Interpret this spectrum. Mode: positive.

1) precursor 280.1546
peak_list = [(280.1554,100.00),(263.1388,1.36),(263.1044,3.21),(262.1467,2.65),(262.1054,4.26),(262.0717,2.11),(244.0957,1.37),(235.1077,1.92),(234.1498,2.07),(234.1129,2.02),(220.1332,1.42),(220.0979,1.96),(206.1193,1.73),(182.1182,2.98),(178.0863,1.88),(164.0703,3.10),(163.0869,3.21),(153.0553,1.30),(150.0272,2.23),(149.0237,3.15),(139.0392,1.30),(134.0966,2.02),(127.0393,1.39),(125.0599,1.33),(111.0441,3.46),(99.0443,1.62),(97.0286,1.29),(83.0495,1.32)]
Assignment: Best ion formula, uncertain: C15H22NO4+. Eluted at 1.7 min.
Peaks: 83.0495 C5H7O+; 97.0286 C5H5O2+; 99.0443 C5H7O2+; 111.0441 C6H7O2+; 125.0599 C7H9O2+; 127.0393 C6H7O3+; 134.0966 C9H12N+; 139.0392 C7H7O3+; 149.0237 C8H5O3+; 153.0553 C8H9O3+; 164.0703 C9H10NO2+; 178.0863 C10H12NO2+; 182.1182 C10H16NO2+ loss of C5H6O2; 220.0979 C12H14NO3+ loss of C3H8O; 220.1332 C13H18NO2+ loss of C2H4O2; 234.1129 C13H16NO3+ loss of C2H6O; 234.1498 C14H20NO2+ loss of CH2O2; 280.1554 C15H22NO4+ (precursor)

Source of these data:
Source given for the study: Ocean Environmental Samples
Instrument: Q Exactive
Method: Q Exactive
Title: 220420 EcoHABMBARI0421 EnvMetabOrbi
